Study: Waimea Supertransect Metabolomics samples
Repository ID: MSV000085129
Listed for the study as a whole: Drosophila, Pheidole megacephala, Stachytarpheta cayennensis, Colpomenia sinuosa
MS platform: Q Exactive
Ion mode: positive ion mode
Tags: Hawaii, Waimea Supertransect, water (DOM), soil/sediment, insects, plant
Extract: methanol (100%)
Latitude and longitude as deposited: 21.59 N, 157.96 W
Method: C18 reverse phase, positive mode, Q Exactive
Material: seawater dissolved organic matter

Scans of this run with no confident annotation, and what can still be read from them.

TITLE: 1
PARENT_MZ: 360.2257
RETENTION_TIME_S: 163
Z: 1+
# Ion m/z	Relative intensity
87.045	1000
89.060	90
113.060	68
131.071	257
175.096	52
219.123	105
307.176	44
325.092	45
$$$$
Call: By mass alone: 89.060 C4H9O2+, 87.045 C4H7O2+.

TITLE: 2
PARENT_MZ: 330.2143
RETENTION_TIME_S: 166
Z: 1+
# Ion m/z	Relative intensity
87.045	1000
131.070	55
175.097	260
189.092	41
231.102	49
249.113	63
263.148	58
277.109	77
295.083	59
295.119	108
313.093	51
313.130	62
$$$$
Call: By mass alone: 87.045 C4H7O2+.

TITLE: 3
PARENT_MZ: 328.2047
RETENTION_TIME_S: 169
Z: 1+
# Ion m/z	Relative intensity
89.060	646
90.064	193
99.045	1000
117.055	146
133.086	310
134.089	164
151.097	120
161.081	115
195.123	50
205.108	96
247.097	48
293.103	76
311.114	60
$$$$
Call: Likely heptaethylene glycol, OCCOCCOCCOCCOCCOCCOCCO (C14H30O8, [M+H]+). The selected precursor is its M+1 isotope peak.

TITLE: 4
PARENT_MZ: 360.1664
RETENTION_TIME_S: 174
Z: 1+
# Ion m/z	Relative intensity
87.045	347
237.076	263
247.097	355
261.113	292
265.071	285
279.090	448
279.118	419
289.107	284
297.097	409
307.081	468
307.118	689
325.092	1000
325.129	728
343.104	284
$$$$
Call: C16H26NO8+; most likely C16H22O8 as [M+NH4]+. No structure assigned.
Assigned peaks: 325.129 = C16H21O7+ (loss of H2O + NH3); 307.118 = C16H19O6+ (loss of 2 H2O + NH3); 297.097 = C14H17O7+ (loss of C2H9NO); 289.107 = C16H17O5+ (loss of H9NO3); 265.071 = C13H13O6+ (loss of C3H13NO2); 261.113 = C15H17O4+ (loss of CH9NO4); 247.097 = C14H15O4+; 87.045 = C4H7O2+

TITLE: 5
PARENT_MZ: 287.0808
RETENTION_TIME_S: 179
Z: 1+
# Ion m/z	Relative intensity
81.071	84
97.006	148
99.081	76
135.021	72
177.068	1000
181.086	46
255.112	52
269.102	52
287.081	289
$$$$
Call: Likely CCC1(COP(C)(=O)OC)COP(C)(=O)OC1 (C9H20O6P2, [M+H]+).
Assigned peaks: 287.081 = precursor; 177.068 = C7H14O3P+ (piece *CC1(CC)COP(C)(=O)OC1); 135.021 = C4H8O3P+; 99.081 = C6H11O+; 97.006 = CH6O3P+; 81.071 = C6H9+
Candidates for C9H20O6P2 [M+H]+, with the chance of each: CCC1(COP(C)(=O)OC)COP(C)(=O)OC1, p=0.74; none of these, p=0.26

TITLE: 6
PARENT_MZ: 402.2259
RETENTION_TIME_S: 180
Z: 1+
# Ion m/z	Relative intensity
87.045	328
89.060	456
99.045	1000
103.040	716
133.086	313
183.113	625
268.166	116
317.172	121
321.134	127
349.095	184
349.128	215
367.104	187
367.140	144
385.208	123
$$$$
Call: By mass alone: 103.040 C4H7O3+, 99.045 C5H7O2+, 89.060 C4H9O2+, 87.045 C4H7O2+.

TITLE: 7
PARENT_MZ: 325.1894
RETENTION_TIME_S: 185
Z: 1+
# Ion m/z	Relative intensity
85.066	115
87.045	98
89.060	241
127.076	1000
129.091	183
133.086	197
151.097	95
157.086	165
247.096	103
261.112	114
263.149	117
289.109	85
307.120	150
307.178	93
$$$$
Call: By mass alone: 89.060 C4H9O2+, 87.045 C4H7O2+, 85.066 C5H9O+.

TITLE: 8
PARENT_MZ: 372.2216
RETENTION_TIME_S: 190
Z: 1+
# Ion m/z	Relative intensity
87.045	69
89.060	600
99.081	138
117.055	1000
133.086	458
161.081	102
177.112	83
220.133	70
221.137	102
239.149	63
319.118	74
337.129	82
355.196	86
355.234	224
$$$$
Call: [M+NH4]+ of C15H30O9; a weak lead is O=C(O)CCOCCOCCOCCOCCOCCOCCO or something close to it.
Assigned peaks: 177.112 = C8H17O4+; 161.081 = C7H13O4+; 133.086 = C6H13O3+; 117.055 = C5H9O3+; 99.081 = C6H11O+; 89.060 = C4H9O2+; 87.045 = C4H7O2+
Candidates for C15H30O9 [M+NH4]+, with the chance of each: O=C(O)CCOCCOCCOCCOCCOCCOCCO, p=0.21; COC(=O)COCCOCCOCCOCCOCCOCCO, p=0.09; none of these, p=0.70

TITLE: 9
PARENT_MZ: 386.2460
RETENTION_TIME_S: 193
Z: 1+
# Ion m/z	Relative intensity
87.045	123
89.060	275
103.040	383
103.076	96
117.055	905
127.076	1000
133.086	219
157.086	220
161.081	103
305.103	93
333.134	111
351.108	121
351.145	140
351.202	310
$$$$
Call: Candidate ion formulas, none certain: C20H37NO4P+, score 0.17. By mass alone: 117.055 C5H9O3+, 103.076 C5H11O2+, 103.040 C4H7O3+, 89.060 C4H9O2+, 87.045 C4H7O2+.

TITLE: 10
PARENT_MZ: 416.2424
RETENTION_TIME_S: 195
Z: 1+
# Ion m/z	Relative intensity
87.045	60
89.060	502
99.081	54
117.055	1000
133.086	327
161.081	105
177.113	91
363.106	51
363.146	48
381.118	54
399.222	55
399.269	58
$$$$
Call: Candidate ion formulas, none certain: C24H34NO5+, score 0.55. If C24H34NO5+: peaks explained: 161.081 C7H13O4+, 117.055 C5H9O3+, 99.081 C6H11O+, 87.045 C4H7O2+.

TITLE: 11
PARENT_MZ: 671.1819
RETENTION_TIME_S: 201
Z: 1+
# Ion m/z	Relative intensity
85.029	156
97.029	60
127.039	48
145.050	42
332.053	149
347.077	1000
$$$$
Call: [M+H]+ of C29H34O18; a weak lead is COc1cc(-c2oc3cc(O)c(OC)c(O)c3c(=O)c2OC2OC(CO)C(O)C(O)C2OC2OC(CO)C(O)C(O)C2O)ccc1O or something close to it.
Assigned peaks: 347.077 = C17H15O8+; 332.053 = C16H12O8+•; 145.050 = C6H9O4+; 127.039 = C6H7O3+; 97.029 = C5H5O2+; 85.029 = C4H5O2+

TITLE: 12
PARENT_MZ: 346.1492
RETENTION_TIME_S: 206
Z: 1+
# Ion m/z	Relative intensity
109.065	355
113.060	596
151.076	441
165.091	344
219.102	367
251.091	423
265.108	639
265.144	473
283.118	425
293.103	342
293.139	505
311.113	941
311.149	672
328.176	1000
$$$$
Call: Tentative composition C15H24NO8+.
Assigned peaks: 311.113 = C15H19O7+ (loss of H2O + NH3); 293.103 = C15H17O6+ (loss of 2 H2O + NH3); 283.118 = C14H19O6+ (loss of CH5NO2); 265.108 = C14H17O5+ (loss of CH7NO3); 251.091 = C13H15O5+ (loss of C2H9NO3); 219.102 = C13H15O3+; 165.091 = C10H13O2+; 151.076 = C9H11O2+; 113.060 = C6H9O2+; 109.065 = C7H9O+

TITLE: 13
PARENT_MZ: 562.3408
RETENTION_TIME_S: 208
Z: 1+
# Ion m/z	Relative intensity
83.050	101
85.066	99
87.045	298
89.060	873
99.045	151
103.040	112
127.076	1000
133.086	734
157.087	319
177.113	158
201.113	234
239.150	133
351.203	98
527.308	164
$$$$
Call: C24H52NO13+; most likely C24H48O13 as [M+NH4]+. No structure assigned.
Assigned peaks: 527.308 = C24H47O12+ (loss of H2O + NH3); 239.150 = C10H23O6+; 201.113 = C10H17O4+; 177.113 = C8H17O4+; 157.087 = C8H13O3+; 133.086 = C6H13O3+; 127.076 = C7H11O2+; 103.040 = C4H7O3+; 99.045 = C5H7O2+; 89.060 = C4H9O2+; 87.045 = C4H7O2+; 85.066 = C5H9O+; 83.050 = C5H7O+

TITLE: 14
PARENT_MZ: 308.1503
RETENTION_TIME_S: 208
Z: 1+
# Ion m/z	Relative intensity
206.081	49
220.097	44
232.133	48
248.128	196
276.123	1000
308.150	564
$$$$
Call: C16H22NO5+; most likely C16H21NO5 as [M+H]+. No structure assigned.
Assigned peaks: 308.150 = precursor; 276.123 = C15H18NO4+ (loss of CH4O); 248.128 = C14H18NO3+ (loss of C2H4O2); 232.133 = C14H18NO2+ (loss of C2H4O3); 220.097 = C12H14NO3+ (loss of C4H8O2); 206.081 = C11H12NO3+

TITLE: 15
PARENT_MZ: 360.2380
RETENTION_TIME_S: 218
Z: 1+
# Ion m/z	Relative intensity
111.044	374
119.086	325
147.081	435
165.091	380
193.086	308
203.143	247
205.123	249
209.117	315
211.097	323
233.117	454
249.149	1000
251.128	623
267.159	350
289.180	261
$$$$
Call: C18H34NO6+; most likely C18H30O6 as [M+NH4]+. No structure assigned.
Assigned peaks: 289.180 = C18H25O3+ (loss of H9NO3); 267.159 = C15H23O4+ (loss of C3H11NO2); 249.149 = C15H21O3+; 193.086 = C11H13O3+; 165.091 = C10H13O2+; 147.081 = C10H11O+; 119.086 = C9H11+; 111.044 = C6H7O2+

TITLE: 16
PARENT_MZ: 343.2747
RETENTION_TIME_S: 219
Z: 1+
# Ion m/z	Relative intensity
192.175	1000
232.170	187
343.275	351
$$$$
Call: C22H35N2O+; most likely C22H34N2O as [M+H]+. No structure assigned.
Assigned peaks: 343.275 = precursor; 232.170 = C15H22NO+; 192.175 = C13H22N+

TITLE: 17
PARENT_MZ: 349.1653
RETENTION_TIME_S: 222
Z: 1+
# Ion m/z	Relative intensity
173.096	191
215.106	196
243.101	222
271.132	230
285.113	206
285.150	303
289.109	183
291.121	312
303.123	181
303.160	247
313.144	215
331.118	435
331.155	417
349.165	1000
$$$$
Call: Tentative composition C19H25O6+. This scan alone may not settle the call.
Assigned peaks: 349.165 = precursor; 331.155 = C19H23O5+ (loss of H2O); 313.144 = C19H21O4+ (loss of 2 H2O); 303.160 = C18H23O4+ (loss of CH2O2); 303.123 = C17H19O5+ (loss of C2H6O); 289.109 = C16H17O5+ (loss of C3H8O); 285.150 = C18H21O3+ (loss of CH2O2 + H2O); 285.113 = C17H17O4+ (loss of C2H8O2); 173.096 = C12H13O+

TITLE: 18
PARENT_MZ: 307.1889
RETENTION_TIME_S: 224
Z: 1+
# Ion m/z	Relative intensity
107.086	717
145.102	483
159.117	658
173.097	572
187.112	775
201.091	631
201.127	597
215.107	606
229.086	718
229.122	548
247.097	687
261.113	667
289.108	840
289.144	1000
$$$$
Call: Tentative composition C18H27O4+.
Assigned peaks: 201.127 = C14H17O+; 187.112 = C13H15O+; 173.097 = C12H13O+; 159.117 = C12H15+; 145.102 = C11H13+; 107.086 = C8H11+

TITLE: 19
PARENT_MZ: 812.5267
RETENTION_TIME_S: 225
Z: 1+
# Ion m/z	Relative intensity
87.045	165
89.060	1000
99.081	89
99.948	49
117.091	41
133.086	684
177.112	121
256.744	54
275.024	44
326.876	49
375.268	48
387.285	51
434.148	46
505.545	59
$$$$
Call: C36H78NO18+; most likely C36H74O18 as [M+NH4]+. No structure assigned.
Assigned peaks: 375.268 = C27H35O+; 177.112 = C8H17O4+; 133.086 = C6H13O3+; 117.091 = C6H13O2+; 99.081 = C6H11O+; 89.060 = C4H9O2+; 87.045 = C4H7O2+
Candidates for C36H74O18 [M+NH4]+, with the chance of each: CCC(COCCOCCOCCOCCOCCO)(COCCOCCOCCOCCOCCO)COCCOCCOCCOCCOCCO, p=0.30; CCC(COCCOCCOCCOCCO)(COCCOCCOCCOCCO)COCCOCCOCCOCCOCCOCCOCCO (in silico), p=0.05; CCC(CO)(COCCOCCOCCOCCOCCOCCOCCO)COCCOCCOCCOCCOCCOCCOCCOCCO (in silico), p=0.04; none of these, p=0.61

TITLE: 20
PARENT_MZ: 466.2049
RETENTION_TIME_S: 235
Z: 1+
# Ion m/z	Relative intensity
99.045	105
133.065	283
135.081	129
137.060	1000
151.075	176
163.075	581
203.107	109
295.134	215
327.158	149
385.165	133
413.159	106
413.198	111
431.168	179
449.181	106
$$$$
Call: Candidate ion formulas, none certain: C19H36N3O6S2+, score 0.42; C27H32NO4S+, score 0.42; C21H33NNaO9+, score 0.10. Losses from the precursor: NH3 to 449.181, H2O + NH3 to 431.168. By mass alone: 135.081 C9H11O+, 99.045 C5H7O2+.

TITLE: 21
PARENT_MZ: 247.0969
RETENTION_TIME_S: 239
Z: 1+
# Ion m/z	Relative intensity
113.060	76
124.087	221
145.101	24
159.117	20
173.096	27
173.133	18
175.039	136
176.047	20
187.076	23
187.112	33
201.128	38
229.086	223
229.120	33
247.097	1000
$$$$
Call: Composition C14H15O4+; not identified further. This scan alone may not settle the call.
Assigned peaks: 247.097 = precursor; 229.086 = C14H13O3+ (loss of H2O); 187.076 = C12H11O2+ (loss of C2H4O2); 175.039 = C10H7O3+ (loss of C4H8O); 173.096 = C12H13O+ (loss of C2H2O3); 159.117 = C12H15+ (loss of C2O4); 145.101 = C11H13+; 113.060 = C6H9O2+

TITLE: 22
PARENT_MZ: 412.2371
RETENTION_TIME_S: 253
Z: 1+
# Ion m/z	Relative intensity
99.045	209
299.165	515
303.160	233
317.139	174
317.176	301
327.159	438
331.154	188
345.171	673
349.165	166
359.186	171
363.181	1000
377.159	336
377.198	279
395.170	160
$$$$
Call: By mass alone: 99.045 C5H7O2+.

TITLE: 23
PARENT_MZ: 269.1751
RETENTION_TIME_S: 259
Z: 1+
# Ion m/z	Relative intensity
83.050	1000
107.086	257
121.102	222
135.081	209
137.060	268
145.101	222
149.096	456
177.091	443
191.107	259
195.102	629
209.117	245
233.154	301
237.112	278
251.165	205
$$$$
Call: C15H25O4+; most likely C15H24O4 as [M+H]+. No structure assigned.
Assigned peaks: 251.165 = C15H23O3+ (loss of H2O); 233.154 = C15H21O2+ (loss of 2 H2O); 195.102 = C11H15O3+ (loss of C4H10O); 191.107 = C12H15O2+ (loss of C3H10O2); 149.096 = C10H13O+; 145.101 = C11H13+; 137.060 = C8H9O2+; 135.081 = C9H11O+; 121.102 = C9H13+; 107.086 = C8H11+; 83.050 = C5H7O+

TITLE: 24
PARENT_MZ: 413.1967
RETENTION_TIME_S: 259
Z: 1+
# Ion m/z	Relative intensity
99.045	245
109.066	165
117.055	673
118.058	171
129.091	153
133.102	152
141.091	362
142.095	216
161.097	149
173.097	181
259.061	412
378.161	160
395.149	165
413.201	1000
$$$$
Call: Candidate ion formulas, none certain: C24H29O6+, score 0.62. If C24H29O6+: assigned ions: 259.061 C14H11O5+, 173.097 C12H13O+, 161.097 C11H13O+, 141.091 C8H13O2+, 133.102 C10H13+, 129.091 C7H13O2+, 117.055 C5H9O3+, 109.066 C7H9O+, 99.045 C5H7O2+.

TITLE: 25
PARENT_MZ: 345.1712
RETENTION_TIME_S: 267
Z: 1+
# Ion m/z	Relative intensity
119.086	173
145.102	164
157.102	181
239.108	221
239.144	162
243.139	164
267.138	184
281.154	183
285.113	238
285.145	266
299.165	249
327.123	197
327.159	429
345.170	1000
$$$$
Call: C20H25O5+; most likely C20H24O5 as [M+H]+. No structure assigned.
Assigned peaks: 345.170 = precursor; 327.159 = C20H23O4+ (loss of H2O); 299.165 = C19H23O3+ (loss of CH2O2); 285.113 = C17H17O4+ (loss of C3H8O); 281.154 = C19H21O2+ (loss of CH2O2 + H2O); 267.138 = C18H19O2+ (loss of C2H6O3); 243.139 = C16H19O2+; 239.144 = C17H19O+; 239.108 = C16H15O2+; 157.102 = C12H13+; 145.102 = C11H13+; 119.086 = C9H11+

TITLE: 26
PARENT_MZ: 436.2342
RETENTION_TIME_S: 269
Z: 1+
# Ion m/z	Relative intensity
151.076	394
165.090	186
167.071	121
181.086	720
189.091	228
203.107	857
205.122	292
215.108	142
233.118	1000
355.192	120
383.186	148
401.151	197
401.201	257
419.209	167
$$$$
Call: C23H34NO7+; most likely C23H30O7 as [M+NH4]+. No structure assigned.
Assigned peaks: 419.209 = C23H31O7+ (loss of NH3); 383.186 = C23H27O5+ (loss of 2 H2O + NH3); 355.192 = C22H27O4+ (loss of CH7NO3); 233.118 = C14H17O3+; 215.108 = C14H15O2+; 205.122 = C13H17O2+; 203.107 = C13H15O2+; 189.091 = C12H13O2+; 181.086 = C10H13O3+; 167.071 = C9H11O3+; 151.076 = C9H11O2+

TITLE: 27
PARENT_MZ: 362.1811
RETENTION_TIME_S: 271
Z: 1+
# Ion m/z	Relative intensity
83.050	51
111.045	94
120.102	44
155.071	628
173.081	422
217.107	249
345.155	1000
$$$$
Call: Tentatively 1,4,11,14-tetraoxacycloicosane-5,10,15,20-tetrone, O=C1CCCCC(=O)OCCOC(=O)CCCCC(=O)OCCO1 (C16H24O8, [M+NH4]+).
Assigned peaks: 345.155 = C16H25O8+ (loss of NH3); 217.107 = C10H17O5+; 173.081 = C8H13O4+; 155.071 = C8H11O3+; 111.045 = C6H7O2+; 83.050 = C5H7O+
Candidates for C16H24O8 [M+NH4]+, with the chance of each: 1,4,11,14-tetraoxacycloicosane-5,10,15,20-tetrone, O=C1CCCCC(=O)OCCOC(=O)CCCCC(=O)OCCO1, p=0.53; 1,6,11,16-tetraoxacycloicosane-2,5,12,15-tetrone, O=C1CCC(=O)OCCCCOC(=O)CCC(=O)OCCCCO1, p=0.03; none of these, p=0.44

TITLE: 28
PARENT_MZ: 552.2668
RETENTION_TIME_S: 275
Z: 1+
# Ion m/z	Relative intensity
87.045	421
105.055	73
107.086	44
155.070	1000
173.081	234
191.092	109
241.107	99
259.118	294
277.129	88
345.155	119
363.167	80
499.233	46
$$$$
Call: Likely CC(O)CC(=O)OC(C)CC(=O)OC(C)CC(=O)OC(C)CC(=O)OC(C)CC(=O)OC(C)CC(=O)O (C24H38O13, [M+NH4]+). Class: Carboxylic acids and derivatives.
Assigned peaks: 363.167 = C16H27O9+; 345.155 = C16H25O8+; 277.129 = C12H21O7+; 259.118 = C12H19O6+; 241.107 = C12H17O5+; 191.092 = C8H15O5+; 173.081 = C8H13O4+; 155.070 = C8H11O3+; 107.086 = C8H11+; 105.055 = C4H9O3+; 87.045 = C4H7O2+
Candidates for C24H38O13 [M+NH4]+, with the chance of each: CC(O)CC(=O)OC(C)CC(=O)OC(C)CC(=O)OC(C)CC(=O)OC(C)CC(=O)OC(C)CC(=O)O, p=0.74; none of these, p=0.26

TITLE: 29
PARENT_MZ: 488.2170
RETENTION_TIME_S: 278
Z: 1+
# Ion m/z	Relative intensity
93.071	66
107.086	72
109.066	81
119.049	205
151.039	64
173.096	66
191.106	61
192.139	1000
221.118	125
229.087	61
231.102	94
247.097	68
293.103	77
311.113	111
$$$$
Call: By mass alone: 109.066 C7H9O+, 107.086 C8H11+, 93.071 C7H9+.
